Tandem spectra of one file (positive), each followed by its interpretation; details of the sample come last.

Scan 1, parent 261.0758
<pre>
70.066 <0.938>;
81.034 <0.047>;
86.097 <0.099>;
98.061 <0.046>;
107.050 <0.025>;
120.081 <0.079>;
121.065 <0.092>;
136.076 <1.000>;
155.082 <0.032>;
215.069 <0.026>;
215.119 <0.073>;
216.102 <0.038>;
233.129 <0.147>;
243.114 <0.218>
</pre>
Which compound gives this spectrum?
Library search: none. No confident formula. Fragments with one fitting formula: 121.065 C8H9O+, 86.097 C5H12N+, 70.066 C4H8N+. Commonly read as 70.066 (proline immonium), though other structures fit. Retention time: 8.6 min.

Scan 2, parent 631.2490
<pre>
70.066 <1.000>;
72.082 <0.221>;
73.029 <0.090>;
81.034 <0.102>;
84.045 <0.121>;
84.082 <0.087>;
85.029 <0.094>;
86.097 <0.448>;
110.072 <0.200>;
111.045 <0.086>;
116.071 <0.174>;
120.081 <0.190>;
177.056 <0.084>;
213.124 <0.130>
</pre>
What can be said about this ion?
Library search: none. Ranked ion formulas (unconfirmed): C31H39N2O12+, score 0.09. Fragments with one fitting formula: 120.081 C8H10N+, 116.071 C5H10NO2+, 111.045 C6H7O2+, 110.072 C5H8N3+, 86.097 C5H12N+, 85.029 C4H5O2+, 84.082 C5H10N+, 84.045 C4H6NO+, 81.034 C5H5O+, 73.029 C3H5O2+, 72.082 C4H10N+, 70.066 C4H8N+. Commonly read as 120.081 (phenylalanine immonium), 110.072 (histidine immonium), 86.097 (leucine or isoleucine immonium), though other structures fit. Retention time: 8.4 min.

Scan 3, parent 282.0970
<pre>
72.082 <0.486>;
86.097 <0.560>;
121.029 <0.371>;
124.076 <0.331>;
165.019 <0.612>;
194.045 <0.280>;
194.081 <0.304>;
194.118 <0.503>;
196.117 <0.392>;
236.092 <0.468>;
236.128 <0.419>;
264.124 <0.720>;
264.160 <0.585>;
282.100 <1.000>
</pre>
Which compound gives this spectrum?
Ion C13H16NO6+, likely [M+H]+ of C13H15NO6; structure open. Estimated probability 0.97. Retention time: 8.5 min.
Peaks:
  72.082: C4H10N+
  86.097: C5H12N+ (loss of C8H4O6)
  121.029: C7H5O2+ (loss of C6H11NO4)
  124.076: C7H10NO+ (loss of C6H6O5)
  165.019: C8H5O4+ (loss of C5H11NO2)
  194.045: C9H8NO4+ (loss of C4H8O2)
  194.081: C10H12NO3+ (loss of C3H4O3)
  194.118: C11H16NO2+ (loss of C2O4)
  282.100: C13H16NO6+ (precursor)

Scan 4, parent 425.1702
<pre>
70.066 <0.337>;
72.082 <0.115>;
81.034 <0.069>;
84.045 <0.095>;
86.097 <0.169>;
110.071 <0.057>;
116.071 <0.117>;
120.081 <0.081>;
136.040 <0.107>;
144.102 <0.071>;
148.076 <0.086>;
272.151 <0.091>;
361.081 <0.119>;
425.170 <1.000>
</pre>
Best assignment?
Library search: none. No confident formula. Fragments with one fitting formula: 120.081 C8H10N+, 116.071 C5H10NO2+, 110.071 C5H8N3+, 86.097 C5H12N+, 84.045 C4H6NO+, 81.034 C5H5O+, 72.082 C4H10N+, 70.066 C4H8N+. Commonly read as 120.081 (phenylalanine immonium), 110.071 (histidine immonium), 86.097 (leucine or isoleucine immonium), though other structures fit. Retention time: 8.4 min.

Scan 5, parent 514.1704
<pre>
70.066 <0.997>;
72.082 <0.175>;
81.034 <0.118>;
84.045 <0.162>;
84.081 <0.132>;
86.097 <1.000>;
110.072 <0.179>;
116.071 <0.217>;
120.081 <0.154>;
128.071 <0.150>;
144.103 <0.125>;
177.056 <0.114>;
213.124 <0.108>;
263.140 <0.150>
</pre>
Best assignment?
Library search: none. No confident formula. Fragments with one fitting formula: 144.103 C7H14NO2+, 128.071 C6H10NO2+, 120.081 C8H10N+, 116.071 C5H10NO2+, 110.072 C5H8N3+, 86.097 C5H12N+, 84.081 C5H10N+, 84.045 C4H6NO+, 81.034 C5H5O+, 72.082 C4H10N+, 70.066 C4H8N+. Commonly read as 120.081 (phenylalanine immonium), 110.072 (histidine immonium), 86.097 (leucine or isoleucine immonium), though other structures fit. Retention time: 8.8 min.

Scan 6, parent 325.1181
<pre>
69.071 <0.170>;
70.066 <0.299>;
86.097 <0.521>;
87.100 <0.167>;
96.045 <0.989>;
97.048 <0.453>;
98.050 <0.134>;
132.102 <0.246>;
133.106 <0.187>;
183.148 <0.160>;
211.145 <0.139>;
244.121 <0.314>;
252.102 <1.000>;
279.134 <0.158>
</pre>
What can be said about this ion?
Best ion formula, uncertain: C18H17N2O4+. Retention time: 8.4 min.

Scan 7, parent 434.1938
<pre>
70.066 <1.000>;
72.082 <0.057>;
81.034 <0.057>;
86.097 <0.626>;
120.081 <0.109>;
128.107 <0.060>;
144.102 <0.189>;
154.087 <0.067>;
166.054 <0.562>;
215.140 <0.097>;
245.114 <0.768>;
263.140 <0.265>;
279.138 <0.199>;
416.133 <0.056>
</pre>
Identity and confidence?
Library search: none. No confident formula. Fragments with one fitting formula: 154.087 C8H12NO2+, 144.102 C7H14NO2+, 120.081 C8H10N+, 86.097 C5H12N+, 81.034 C5H5O+, 72.082 C4H10N+, 70.066 C4H8N+. Commonly read as 86.097 (leucine or isoleucine immonium), 70.066 (proline immonium), though other structures fit. Retention time: 8.4 min.

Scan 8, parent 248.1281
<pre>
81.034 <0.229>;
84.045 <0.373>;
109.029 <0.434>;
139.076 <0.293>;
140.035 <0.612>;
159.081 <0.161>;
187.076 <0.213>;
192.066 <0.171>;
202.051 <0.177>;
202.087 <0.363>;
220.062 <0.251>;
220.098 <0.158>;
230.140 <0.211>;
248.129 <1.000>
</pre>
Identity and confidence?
Ion C14H18NO3+, likely [M+H]+ of C14H17NO3; structure open. Estimated probability 0.84. Retention time: 8.6 min.
Peaks:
  81.034: C5H5O+ (loss of C9H13NO2)
  84.045: C4H6NO+ (loss of C10H12O2)
  109.029: C6H5O2+ (loss of C8H13NO)
  139.076: C8H11O2+ (loss of C6H7NO)
  140.035: C6H6NO3+ (loss of C8H12)
  159.081: C11H11O+ (loss of C3H7NO2)
  187.076: C12H11O2+ (loss of C2H7NO)
  192.066: C10H10NO3+ (loss of C4H8)
  202.087: C12H12NO2+ (loss of C2H6O)
  220.098: C12H14NO3+ (loss of C2H4)
  248.129: C14H18NO3+ (precursor)

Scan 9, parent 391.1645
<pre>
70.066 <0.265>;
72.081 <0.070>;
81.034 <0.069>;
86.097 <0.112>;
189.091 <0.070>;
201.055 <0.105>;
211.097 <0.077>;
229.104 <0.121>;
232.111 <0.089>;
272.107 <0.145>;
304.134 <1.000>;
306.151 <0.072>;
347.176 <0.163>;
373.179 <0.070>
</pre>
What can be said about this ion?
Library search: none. Ranked ion formulas (unconfirmed): C23H23N2O4+, score 0.18. Losses from the precursor: CO2 to 347.176. Fragments with one fitting formula: 86.097 C5H12N+, 81.034 C5H5O+, 72.081 C4H10N+, 70.066 C4H8N+. Commonly read as 70.066 (proline immonium), though other structures fit. Retention time: 8.7 min.

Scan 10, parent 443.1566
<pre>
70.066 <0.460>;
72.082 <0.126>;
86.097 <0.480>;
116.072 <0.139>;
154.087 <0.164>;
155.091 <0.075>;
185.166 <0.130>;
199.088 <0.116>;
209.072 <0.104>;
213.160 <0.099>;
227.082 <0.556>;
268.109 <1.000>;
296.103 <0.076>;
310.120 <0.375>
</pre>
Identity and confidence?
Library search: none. Ranked ion formulas (unconfirmed): C21H23N4O7+, score 0.12. Fragments with one fitting formula: 154.087 C8H12NO2+, 116.072 C5H10NO2+, 86.097 C5H12N+, 72.082 C4H10N+, 70.066 C4H8N+. Commonly read as 86.097 (leucine or isoleucine immonium), 70.066 (proline immonium), though other structures fit. Retention time: 8.4 min.

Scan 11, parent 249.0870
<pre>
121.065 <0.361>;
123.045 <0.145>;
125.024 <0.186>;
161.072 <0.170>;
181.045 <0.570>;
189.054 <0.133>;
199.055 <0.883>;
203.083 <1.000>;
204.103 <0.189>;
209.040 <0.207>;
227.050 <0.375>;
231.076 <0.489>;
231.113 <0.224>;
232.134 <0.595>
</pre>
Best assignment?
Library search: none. No confident formula. Losses from the precursor: H2O to 231.076, CH2O2 to 203.083. Fragments with one fitting formula: 125.024 C6H5O3+, 123.045 C7H7O2+, 121.065 C8H9O+. Retention time: 8.7 min.

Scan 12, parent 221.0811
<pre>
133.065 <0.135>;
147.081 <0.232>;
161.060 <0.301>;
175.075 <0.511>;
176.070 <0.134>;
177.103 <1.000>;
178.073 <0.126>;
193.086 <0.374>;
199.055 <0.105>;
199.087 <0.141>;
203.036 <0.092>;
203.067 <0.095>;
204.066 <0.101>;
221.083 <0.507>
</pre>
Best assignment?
The ion is C12H13O4+. Retention time: 8.8 min.

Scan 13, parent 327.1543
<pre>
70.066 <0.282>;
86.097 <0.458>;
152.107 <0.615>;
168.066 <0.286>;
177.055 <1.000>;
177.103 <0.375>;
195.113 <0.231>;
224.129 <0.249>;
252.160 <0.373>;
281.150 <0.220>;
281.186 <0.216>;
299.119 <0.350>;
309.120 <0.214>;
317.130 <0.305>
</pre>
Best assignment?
Best ion formula, uncertain: C15H23N2O6+. This scan alone may not settle the call. Estimated probability 0.82. Retention time: 8.4 min.
Peaks:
  70.066: C4H8N+
  86.097: C5H12N+
  152.107: C9H14NO+ (loss of C6H9NO5)
  168.066: C8H10NO3+ (loss of C7H13NO3)
  177.055: C10H9O3+ (loss of C5H14N2O3)
  177.103: C10H13N2O+ (loss of C5H10O5)
  195.113: C10H15N2O2+ (loss of C5H8O4)
  224.129: C12H18NO3+ (loss of C3H5NO3)
  252.160: C14H22NO3+ (loss of CHNO3)
  281.150: C14H21N2O4+ (loss of CH2O2)

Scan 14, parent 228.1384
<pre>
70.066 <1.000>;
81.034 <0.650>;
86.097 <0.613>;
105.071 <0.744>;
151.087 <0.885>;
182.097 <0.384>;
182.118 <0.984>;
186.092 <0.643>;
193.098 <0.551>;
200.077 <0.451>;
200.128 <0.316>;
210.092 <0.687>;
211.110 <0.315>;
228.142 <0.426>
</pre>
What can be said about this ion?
Best ion formula, uncertain: C15H18NO+. Retention time: 8.7 min.

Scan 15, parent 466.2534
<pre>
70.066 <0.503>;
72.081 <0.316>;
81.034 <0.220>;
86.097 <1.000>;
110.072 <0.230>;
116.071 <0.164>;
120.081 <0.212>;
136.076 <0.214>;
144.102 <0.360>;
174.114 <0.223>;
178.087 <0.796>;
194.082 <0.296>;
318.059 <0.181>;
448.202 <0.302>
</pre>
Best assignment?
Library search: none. No confident formula. Fragments with one fitting formula: 174.114 C8H16NO3+, 144.102 C7H14NO2+, 136.076 C8H10NO+, 120.081 C8H10N+, 116.071 C5H10NO2+, 110.072 C5H8N3+, 86.097 C5H12N+, 81.034 C5H5O+, 72.081 C4H10N+. Commonly read as 136.076 (tyrosine immonium), 120.081 (phenylalanine immonium), 110.072 (histidine immonium), though other structures fit. Retention time: 8.8 min.

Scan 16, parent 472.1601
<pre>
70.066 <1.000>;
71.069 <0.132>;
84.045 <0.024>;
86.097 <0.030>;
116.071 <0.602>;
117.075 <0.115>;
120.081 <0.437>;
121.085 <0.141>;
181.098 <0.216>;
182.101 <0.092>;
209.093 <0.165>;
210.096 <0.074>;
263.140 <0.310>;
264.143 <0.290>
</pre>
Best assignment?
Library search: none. No confident formula. Fragments with one fitting formula: 120.081 C8H10N+, 116.071 C5H10NO2+, 70.066 C4H8N+. Commonly read as 120.081 (phenylalanine immonium), 70.066 (proline immonium), though other structures fit. Retention time: 8.6 min.

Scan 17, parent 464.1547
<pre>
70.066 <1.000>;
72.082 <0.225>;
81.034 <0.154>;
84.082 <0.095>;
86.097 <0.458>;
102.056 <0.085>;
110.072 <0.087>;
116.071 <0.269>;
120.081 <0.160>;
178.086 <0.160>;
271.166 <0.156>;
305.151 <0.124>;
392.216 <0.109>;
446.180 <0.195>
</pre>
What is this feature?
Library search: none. No confident formula. Fragments with one fitting formula: 120.081 C8H10N+, 116.071 C5H10NO2+, 110.072 C5H8N3+, 102.056 C4H8NO2+, 86.097 C5H12N+, 84.082 C5H10N+, 81.034 C5H5O+, 72.082 C4H10N+, 70.066 C4H8N+. Commonly read as 120.081 (phenylalanine immonium), 86.097 (leucine or isoleucine immonium), 70.066 (proline immonium), though other structures fit. Retention time: 8.7 min.

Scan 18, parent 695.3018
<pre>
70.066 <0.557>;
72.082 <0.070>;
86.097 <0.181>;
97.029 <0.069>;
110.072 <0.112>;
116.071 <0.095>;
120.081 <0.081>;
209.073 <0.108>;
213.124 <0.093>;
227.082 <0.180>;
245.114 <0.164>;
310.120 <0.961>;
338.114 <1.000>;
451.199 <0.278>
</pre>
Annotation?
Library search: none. No confident formula. Fragments with one fitting formula: 120.081 C8H10N+, 116.071 C5H10NO2+, 110.072 C5H8N3+, 97.029 C5H5O2+, 86.097 C5H12N+, 72.082 C4H10N+, 70.066 C4H8N+. Commonly read as 86.097 (leucine or isoleucine immonium), 70.066 (proline immonium), though other structures fit. Retention time: 8.4 min.

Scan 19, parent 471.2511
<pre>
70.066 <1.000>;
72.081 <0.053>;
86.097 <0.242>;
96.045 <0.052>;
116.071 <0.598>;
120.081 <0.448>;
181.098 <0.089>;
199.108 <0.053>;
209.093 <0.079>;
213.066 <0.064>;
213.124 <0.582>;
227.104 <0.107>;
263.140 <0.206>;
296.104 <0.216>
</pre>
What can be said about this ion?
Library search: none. Ranked ion formulas (unconfirmed): C23H39N2O6S+, score 0.10. Fragments with one fitting formula: 120.081 C8H10N+, 116.071 C5H10NO2+, 96.045 C5H6NO+, 86.097 C5H12N+, 72.081 C4H10N+, 70.066 C4H8N+. Commonly read as 120.081 (phenylalanine immonium), 86.097 (leucine or isoleucine immonium), 70.066 (proline immonium), though other structures fit. Retention time: 8.8 min.

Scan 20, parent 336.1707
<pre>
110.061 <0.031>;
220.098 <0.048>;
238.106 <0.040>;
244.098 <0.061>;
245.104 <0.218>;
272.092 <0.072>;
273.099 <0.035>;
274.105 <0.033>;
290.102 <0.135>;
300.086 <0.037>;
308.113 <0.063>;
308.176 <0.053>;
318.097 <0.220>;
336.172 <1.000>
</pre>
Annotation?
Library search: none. No confident formula. Losses from the precursor: CO to 308.176. Fragments with one fitting formula: 110.061 C6H8NO+. Retention time: 8.6 min.

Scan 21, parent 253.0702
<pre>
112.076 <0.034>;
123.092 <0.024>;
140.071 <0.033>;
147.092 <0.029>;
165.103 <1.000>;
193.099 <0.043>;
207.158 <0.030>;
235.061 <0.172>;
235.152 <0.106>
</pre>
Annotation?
Best ion formula, uncertain: C12H13O6+. This ion alone may not settle the call. Much of the strong signal is not assigned to this ion. Retention time: 8.6 min.

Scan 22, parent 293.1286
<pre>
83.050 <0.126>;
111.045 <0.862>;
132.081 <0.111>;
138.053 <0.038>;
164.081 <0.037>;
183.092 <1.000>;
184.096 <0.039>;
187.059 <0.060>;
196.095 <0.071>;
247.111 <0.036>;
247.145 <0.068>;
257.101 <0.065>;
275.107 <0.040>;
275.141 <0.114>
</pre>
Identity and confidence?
Best ion formula, uncertain: C18H17N2O2+. Estimated probability 0.86. Retention time: 8.4 min.
Peaks:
  83.050: C5H7O+
  111.045: C6H7O2+ (loss of C12H10N2)
  132.081: C9H10N+ (loss of C9H7NO2)
  183.092: C12H11N2+ (loss of C6H6O2)

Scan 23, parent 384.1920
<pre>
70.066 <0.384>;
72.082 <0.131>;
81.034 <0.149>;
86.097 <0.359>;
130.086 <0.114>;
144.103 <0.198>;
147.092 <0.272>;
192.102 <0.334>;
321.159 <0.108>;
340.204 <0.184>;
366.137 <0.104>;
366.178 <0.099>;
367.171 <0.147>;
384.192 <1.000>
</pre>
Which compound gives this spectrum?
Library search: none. Ranked ion formulas (unconfirmed): C21H26N3O4+, score 0.89. Top candidate: [M+H]+ of C21H25N3O4. Under C21H26N3O4+: peaks explained: 340.204 C20H26N3O2+, 192.102 C11H14NO2+, 147.092 C9H11N2+, 144.103 C7H14NO2+, 130.086 C6H12NO2+, 86.097 C5H12N+, 81.034 C5H5O+, 72.082 C4H10N+, 70.066 C4H8N+. Losses from the precursor: CO2 to 340.204. Retention time: 8.6 min.

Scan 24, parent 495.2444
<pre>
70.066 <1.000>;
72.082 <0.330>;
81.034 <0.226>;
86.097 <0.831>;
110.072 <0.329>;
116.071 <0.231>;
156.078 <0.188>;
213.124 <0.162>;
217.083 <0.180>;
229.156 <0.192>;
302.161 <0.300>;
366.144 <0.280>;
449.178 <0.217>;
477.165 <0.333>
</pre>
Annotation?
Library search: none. No confident formula. Fragments with one fitting formula: 156.078 C6H10N3O2+, 116.071 C5H10NO2+, 110.072 C5H8N3+, 86.097 C5H12N+, 81.034 C5H5O+, 72.082 C4H10N+, 70.066 C4H8N+. Commonly read as 110.072 (histidine immonium), 86.097 (leucine or isoleucine immonium), 70.066 (proline immonium), though other structures fit. Retention time: 8.6 min.

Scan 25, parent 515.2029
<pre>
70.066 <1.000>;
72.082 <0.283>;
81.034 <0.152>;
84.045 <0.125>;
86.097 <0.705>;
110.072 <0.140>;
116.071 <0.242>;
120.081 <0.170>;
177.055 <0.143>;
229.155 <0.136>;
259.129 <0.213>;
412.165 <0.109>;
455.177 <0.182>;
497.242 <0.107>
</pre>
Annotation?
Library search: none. No confident formula. Fragments with one fitting formula: 120.081 C8H10N+, 116.071 C5H10NO2+, 110.072 C5H8N3+, 86.097 C5H12N+, 84.045 C4H6NO+, 81.034 C5H5O+, 72.082 C4H10N+, 70.066 C4H8N+. Commonly read as 120.081 (phenylalanine immonium), 86.097 (leucine or isoleucine immonium), 70.066 (proline immonium), though other structures fit. Retention time: 8.4 min.

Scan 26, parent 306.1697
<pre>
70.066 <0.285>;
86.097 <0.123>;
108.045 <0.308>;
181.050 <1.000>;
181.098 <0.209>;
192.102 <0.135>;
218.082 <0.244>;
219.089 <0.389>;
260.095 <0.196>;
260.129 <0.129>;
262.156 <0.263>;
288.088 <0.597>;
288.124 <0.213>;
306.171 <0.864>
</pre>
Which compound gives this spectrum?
Best ion formula, uncertain: C17H24NO4+. Estimated probability 0.57. Retention time: 8.6 min.
Peaks:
  70.066: C4H8N+
  86.097: C5H12N+
  108.045: C6H6NO+ (loss of C11H18O3)
  181.050: C9H9O4+ (loss of C8H15N)
  192.102: C11H14NO2+ (loss of C6H10O2)
  218.082: C12H12NO3+ (loss of C5H12O)
  260.129: C15H18NO3+ (loss of C2H6O)
  306.171: C17H24NO4+ (precursor)
Chance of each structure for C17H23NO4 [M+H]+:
  Lunacridine, COc1c(CC(O)C(C)C)c(=O)n(C)c2c(OC)cccc12, p=0.38
  not listed, p=0.62

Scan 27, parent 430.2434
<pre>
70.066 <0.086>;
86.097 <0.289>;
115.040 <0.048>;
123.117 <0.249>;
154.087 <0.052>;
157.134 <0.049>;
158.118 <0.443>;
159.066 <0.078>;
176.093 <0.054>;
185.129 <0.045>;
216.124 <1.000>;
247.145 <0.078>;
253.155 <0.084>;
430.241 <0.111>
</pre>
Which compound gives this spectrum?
Best ion formula, uncertain: C21H36NO8+. Estimated probability 0.58. Retention time: 8.7 min.
Peaks:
  70.066: C4H8N+
  86.097: C5H12N+
  115.040: C5H7O3+
  123.117: C9H15+
  154.087: C8H12NO2+
  158.118: C8H16NO2+
  159.066: C7H11O4+
  176.093: C7H14NO4+
  216.124: C10H18NO4+
  430.241: C21H36NO8+ (precursor)
Chance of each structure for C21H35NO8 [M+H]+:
  CC1(C)CC(OC(=O)CCCC(=O)O)CC(C)(C)N1CCOC(=O)CCCC(=O)O (in silico), p=0.14
  not listed, p=0.86

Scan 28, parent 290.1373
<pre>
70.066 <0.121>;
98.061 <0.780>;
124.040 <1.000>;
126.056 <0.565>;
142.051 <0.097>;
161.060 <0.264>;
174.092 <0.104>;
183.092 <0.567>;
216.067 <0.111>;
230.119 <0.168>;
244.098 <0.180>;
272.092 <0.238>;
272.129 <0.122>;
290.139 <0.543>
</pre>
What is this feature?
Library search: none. No confident formula. Losses from the precursor: H2O to 272.129, C2H6O to 244.098. Fragments with one fitting formula: 142.051 C6H8NO3+, 126.056 C6H8NO2+, 124.040 C6H6NO2+, 98.061 C5H8NO+, 70.066 C4H8N+. Retention time: 8.8 min.

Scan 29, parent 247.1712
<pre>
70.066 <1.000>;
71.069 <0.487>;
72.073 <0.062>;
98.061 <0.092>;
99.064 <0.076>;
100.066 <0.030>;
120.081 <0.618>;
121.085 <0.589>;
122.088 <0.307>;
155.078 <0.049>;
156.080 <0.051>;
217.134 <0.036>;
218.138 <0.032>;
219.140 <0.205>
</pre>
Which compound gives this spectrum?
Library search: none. No confident formula. Losses from the precursor: C2H4 to 219.140. Fragments with one fitting formula: 70.066 C4H8N+. Commonly read as 70.066 (proline immonium), though other structures fit. Retention time: 8.8 min.

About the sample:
Source given for the study: cereal vinegar sediment (food)
Acquired on: Q Exactive HF-X
This injection: material: cereal vinegar sediment; extract: 80% methanol; method: positive mode, HSS T3, Q Exactive HF-X
Study: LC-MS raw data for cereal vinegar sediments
